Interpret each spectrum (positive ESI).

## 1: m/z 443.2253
97.062 38 = C4H10NaO+
119.082 34
123.040 100
135.079 38 = C9H11O+
137.057 61
139.076 39
177.090 38 = C11H13O2+
179.067 40 = C8H12NaO3+
179.102 36 = C9H16NaO2+
181.083 51
183.060 51
197.078 100
223.092 51
235.126 39
237.112 46
255.119 45 = C11H20NaO5+ loss of C9H16O4
295.156 44
343.165 49
ID: Ion formula probably C20H36NaO9+. Retention 313 s.

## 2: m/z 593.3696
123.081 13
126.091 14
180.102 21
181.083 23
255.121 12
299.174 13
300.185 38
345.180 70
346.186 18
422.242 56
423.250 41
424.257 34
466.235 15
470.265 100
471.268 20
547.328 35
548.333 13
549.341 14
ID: Fragments with one fitting formula: 126.091 C7H12NO+. Retention 317 s.

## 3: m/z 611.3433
108.079 4 = C7H10N+
126.092 4
150.091 42 = C9H12NO+
151.094 4
166.086 3
168.101 100 = C9H14NO2+
169.105 11
180.101 3
233.165 7
275.175 38
276.178 7
293.186 72 = C16H25N2O3+
294.189 15
301.153 6 = C17H21N2O3+
302.158 6 = C14H24NO6+
319.165 3
ID: Ion formula probably C33H47N4O7+. A better scan would help confirm this. Retention 318 s.

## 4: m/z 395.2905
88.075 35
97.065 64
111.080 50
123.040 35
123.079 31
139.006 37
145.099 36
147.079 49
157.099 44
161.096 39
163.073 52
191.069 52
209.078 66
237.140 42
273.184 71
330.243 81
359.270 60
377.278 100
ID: Ion formula probably C22H39N2O4+. A better scan would help confirm this. Retention 319 s.

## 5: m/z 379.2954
81.069 23 = C6H9+
129.070 19 = C10H9+
147.079 48 = C10H11O+
151.075 30 = C9H11O2+
157.100 19 = C12H13+
161.095 24 = C11H13O+
163.075 47 = C10H11O2+
175.074 48 = C11H11O2+
175.110 21 = C12H15O+
189.090 20 = C12H13O2+ loss of C10H26N2O
203.107 23
227.180 19
245.191 42
255.173 22
273.186 47
344.258 100
361.285 85
362.289 22
ID: Ion C22H39N2O3+, likely [M+H]+ of C22H38N2O3; structure open. Retention 323 s.

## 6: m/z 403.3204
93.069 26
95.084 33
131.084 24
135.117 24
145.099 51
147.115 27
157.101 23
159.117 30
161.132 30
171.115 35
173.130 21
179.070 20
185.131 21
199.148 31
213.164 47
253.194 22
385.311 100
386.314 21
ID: Composition C26H43O3+; not identified further. Retention 338 s.

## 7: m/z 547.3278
255.149 40
256.153 6
422.244 100 = C30H32NO+ loss of C2H11N3O3
423.247 28
424.250 4
547.329 21 = C32H43N4O4+ precursor
ID: Ion C32H43N4O4+, likely [M+H]+ of C32H42N4O4; structure open. Retention 341 s.

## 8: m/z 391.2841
107.085 24 = C8H11+
133.100 29 = C10H13+
135.116 21 = C10H15+
145.101 33 = C11H13+
147.116 56 = C11H15+
149.132 22 = C11H17+
159.116 30 = C12H15+
161.132 60 = C12H17+
199.148 38 = C15H19+ loss of C9H20O4
201.163 41 = C15H21+ loss of C9H18O4
213.164 34
215.179 58 = C16H23+ loss of C8H16O4
309.258 80
327.268 79
337.252 46
355.263 100
356.267 23
373.273 22
ID: Composition C24H39O4+; not identified further. Retention 357 s.

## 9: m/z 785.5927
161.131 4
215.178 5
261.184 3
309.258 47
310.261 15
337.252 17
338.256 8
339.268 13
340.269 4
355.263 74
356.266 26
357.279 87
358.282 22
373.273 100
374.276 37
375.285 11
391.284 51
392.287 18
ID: Ion formula probably C48H81O8+. Retention 367 s.

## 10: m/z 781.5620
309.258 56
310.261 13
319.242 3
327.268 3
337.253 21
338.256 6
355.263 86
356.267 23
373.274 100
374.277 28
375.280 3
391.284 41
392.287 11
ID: Composition C48H77O8+; not identified further. A better scan would help confirm this. Retention 369 s.

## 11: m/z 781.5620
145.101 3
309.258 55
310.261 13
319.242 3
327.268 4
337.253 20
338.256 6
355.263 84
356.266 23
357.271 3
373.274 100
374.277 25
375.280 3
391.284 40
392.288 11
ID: Composition C48H77O8+; not identified further. A better scan would help confirm this. Retention 370 s.

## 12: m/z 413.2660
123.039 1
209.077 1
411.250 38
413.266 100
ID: Ion formula probably C24H38NaO4+. A better scan would help confirm this. Retention 371 s.

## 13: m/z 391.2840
133.101 23 = C10H13+
145.100 95 = C11H13+
147.116 90 = C11H15+
149.132 23 = C11H17+
159.116 30 = C12H15+
161.132 25 = C12H17+
199.148 50 = C15H19+ loss of C9H20O4
201.163 26 = C15H21+ loss of C9H18O4
213.163 41 = C16H21+ loss of C8H18O4
215.179 24
307.242 23
309.258 100
310.261 19
325.252 72
326.256 21
337.252 22 = C24H33O+ loss of 3 H2O
353.247 21
355.263 47 = C24H35O2+ loss of 2 H2O
ID: Composition C24H39O4+; not identified further. May be an in-source fragment. Retention 372 s.

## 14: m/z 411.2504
93.069 2 = C7H9+
107.084 3 = C8H11+
109.098 2
119.085 23 = C9H11+
123.080 2
125.096 2 = C8H13O+
135.078 3 = C7H12NaO+
145.102 2
147.117 2 = C11H15+
159.117 2 = C12H15+
175.147 2 = C13H19+
209.079 2
227.173 2
309.259 2
355.264 5
356.268 2
395.293 4
411.250 100 = C24H36NaO4+ precursor
ID: Ion formula probably C24H36NaO4+. Retention 375 s.

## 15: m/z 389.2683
133.100 21 = C10H13+
145.100 46 = C11H13+
147.116 100 = C11H15+
157.101 17 = C12H13+
159.117 24 = C12H15+
161.131 22 = C12H17+
185.131 14 = C14H17+
197.132 13 = C15H17+ loss of C9H20O4
199.148 36
211.148 18 = C16H19+ loss of C8H18O4
213.163 33 = C16H21+ loss of C8H16O4
215.177 13 = C16H23+ loss of C8H14O4
307.242 22
325.253 90
326.257 19
335.236 22 = C24H31O+ loss of 3 H2O
353.247 32 = C24H33O2+ loss of 2 H2O
371.258 20
ID: Tentatively 3,12-Diketocholanic acid, CC(CCC(=O)O)C1CCC2C3CCC4CC(=O)CCC4(C)C3CC(=O)C12C (C24H36O4, [M+H]+). Retention 378 s.
Candidates for C24H36O4 [M+H]+, with the chance of each: 3,12-Diketocholanic acid, CC(CCC(=O)O)C1CCC2C3CCC4CC(=O)CCC4(C)C3CC(=O)C12C 69%; 7,12-Dioxo-5beta-cholan-24-oic acid, CC(CCC(=O)O)C1CCC2C3C(=O)CC4CCCCC4(C)C3CC(=O)C12C 3%; none of these 28%

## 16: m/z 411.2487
109.064 3 = C7H9O+
114.090 6
119.085 14 = C9H11+
121.099 5
123.041 11
131.116 5
133.099 4
149.133 5
159.119 6
169.101 4
175.146 4
181.085 5
191.108 4
209.077 11
223.095 9 = C12H15O4+ loss of C12H21Na
227.179 3 = C17H23+ loss of C7H13NaO4
255.126 4
411.250 100 = C24H36NaO4+ precursor
ID: Ion formula probably C24H36NaO4+. A better scan would help confirm this. Retention 379 s.

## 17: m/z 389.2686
105.070 17 = C8H9+
107.084 17 = C8H11+
121.100 20
133.100 17 = C10H13+
145.101 46 = C11H13+
147.116 100 = C11H15+
159.115 21 = C12H15+
161.131 24 = C12H17+
173.130 17
187.146 19
199.149 29
201.162 17
213.163 26 = C16H21+ loss of C8H16O4
307.241 31 = C23H31+ loss of CH6O4
325.253 71
326.255 21
335.237 16
353.244 20 = C24H33O2+ loss of 2 H2O
ID: Tentatively 3,12-Diketocholanic acid, CC(CCC(=O)O)C1CCC2C3CCC4CC(=O)CCC4(C)C3CC(=O)C12C (C24H36O4, [M+H]+). Retention 380 s.
Candidates for C24H36O4 [M+H]+, with the chance of each: 3,12-Diketocholanic acid, CC(CCC(=O)O)C1CCC2C3CCC4CC(=O)CCC4(C)C3CC(=O)C12C 68%; 7,12-Dioxo-5beta-cholan-24-oic acid, CC(CCC(=O)O)C1CCC2C3C(=O)CC4CCCCC4(C)C3CC(=O)C12C 3%; none of these 29%

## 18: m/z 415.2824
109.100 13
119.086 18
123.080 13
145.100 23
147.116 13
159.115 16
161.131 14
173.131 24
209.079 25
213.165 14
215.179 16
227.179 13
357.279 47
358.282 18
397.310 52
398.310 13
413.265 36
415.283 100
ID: Fragments with one fitting formula: 173.131 C13H17+, 161.131 C12H17+, 159.115 C12H15+, 147.116 C11H15+, 145.100 C11H13+, 109.100 C8H13+. Retention 393 s.

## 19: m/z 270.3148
102.127 3 = C6H16N+ loss of C12H24
107.087 1
109.101 2
123.081 2
184.203 3
186.222 37 = C12H28N+ loss of C6H12
187.225 3
270.315 100 = C18H40N+ precursor
ID: Composition C18H40N+; not identified further. A better scan would help confirm this. Retention 403 s.

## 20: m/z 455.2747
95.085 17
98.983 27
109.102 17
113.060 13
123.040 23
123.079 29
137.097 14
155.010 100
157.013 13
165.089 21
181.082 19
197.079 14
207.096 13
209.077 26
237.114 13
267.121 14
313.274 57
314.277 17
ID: Ion formula probably C21H44O8P+. A better scan would help confirm this. Retention 415 s.

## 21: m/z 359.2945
81.069 25 = C6H9+
93.069 31 = C7H9+
95.085 60 = C7H11+
107.085 59 = C8H11+
109.100 65 = C8H13+
119.085 21 = C9H11+
121.100 74
123.117 23 = C9H15+
133.100 30 = C10H13+
135.116 100 = C10H15+
147.116 25 = C11H15+
149.132 76 = C11H17+
161.133 19
163.148 48 = C12H19+ loss of C12H20O2
177.127 23 = C12H17O+ loss of C12H22O
189.163 25 = C14H21+ loss of C10H18O2
195.137 22 = C12H19O2+ loss of C12H20
359.295 28 = C24H39O2+ precursor
ID: Tentatively Lithocholic acid, CC(CCC(=O)O)C1CCC2C3CCC4CC(O)CCC4(C)C3CCC12C (C24H40O3, [M+H-H2O]+). Retention 439 s.
Candidates for C24H40O3 [M+H-H2O]+, with the chance of each: Lithocholic acid, CC(CCC(=O)O)C1CCC2C3CCC4CC(O)CCC4(C)C3CCC12C 60%; CC(CCC(=O)O)C1CCC2C3CCC4CCCC(O)C4(C)C3CCC12C 4%; 7alpha-Hydroxy-5beta-cholan-24-oic Acid, CC(CCC(=O)O)C1CCC2C3C(O)CC4CCCCC4(C)C3CCC12C 3%; none of these 33%

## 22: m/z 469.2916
98.983 39 = H4O4P+
107.084 3
109.101 4
123.039 8
123.080 5
155.009 100 = C3H8O5P+
156.015 4
173.021 9
181.083 5
193.086 4 = C11H13O3+
195.098 4
207.096 3
209.076 7
229.047 5
253.104 4
255.119 3
267.115 3
317.213 3
ID: Probably LPG O-16:1, C22H45O8P, as [M+H]+. A better scan would help confirm this. Retention 440 s.

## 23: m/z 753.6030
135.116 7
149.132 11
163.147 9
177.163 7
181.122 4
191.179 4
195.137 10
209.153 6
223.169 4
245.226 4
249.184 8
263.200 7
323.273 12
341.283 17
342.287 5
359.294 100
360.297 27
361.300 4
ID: Composition C48H81O6+; not identified further. Retention 444 s.

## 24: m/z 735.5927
121.101 8
135.116 7 = C10H15+
149.132 15 = C11H17+
151.111 5 = C10H15O+
163.148 9 = C12H19+
177.163 7 = C13H21+
181.124 9
195.138 9 = C12H19O2+
209.151 8
223.169 6
245.227 6
249.184 14 = C16H25O2+
263.199 7 = C17H27O2+
323.273 20 = C24H35+
324.279 6
341.284 19
359.294 100 = C24H39O2+
360.298 30
ID: Tentatively CC(CCC(=O)OC1CCC2(C)C(CCC3C2CCC2(C)C(C(C)CCC(=O)O)CCC32)C1)C1CCC2C3CCC4CC(O)CCC4(C)C3CCC12C or a related isomer (C48H78O5, [M+H]+). Retention 444 s.
Candidates for C48H78O5 [M+H]+, with the chance of each: CC(CCC(=O)OC1CCC2(C)C(CCC3C2CCC2(C)C(C(C)CCC(=O)O)CCC32)C1)C1CCC2C3CCC4CC(O)CCC4(C)C3CCC12C 25%; CC(CCC(=O)OC(=O)CCC(C)C1CCC2C3CCC4CC(O)CCC4(C)C3CCC12C)C1CCC2C3CCC4CC(O)CCC4(C)C3CCC12C 4%; none of these 71%

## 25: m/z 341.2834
95.085 32 = C7H11+
105.070 24 = C8H9+
107.085 35 = C8H11+
109.100 36 = C8H13+
119.084 27 = C9H11+
121.101 27
123.078 31
133.102 29
135.116 26 = C10H15+
145.099 23
147.116 43 = C11H15+ loss of C13H22O
149.130 30
159.117 30
161.132 38 = C12H17+ loss of C12H20O
213.163 56 = C16H21+ loss of C8H16O
323.273 100
324.277 33
341.284 47 = C24H37O+ precursor
ID: Ion C24H37O+, likely [M+H-2H2O]+ of C24H40O3; structure open. Class: Steroids and steroid derivatives. Retention 445 s.
Candidates for C24H40O3 [M+H-2H2O]+, with the chance of each: CC(CCC=O)C1CCC2C3C(O)CC4CCCCC4(C)C3CC(O)C12C 20%; none of these 80%

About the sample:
Source given for the study: Homo sapiens
Instrument: maXis
Extract: ethanol
Method: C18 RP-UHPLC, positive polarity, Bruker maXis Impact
Study: CIAO C18-LC-MS/MS Positive Polarity
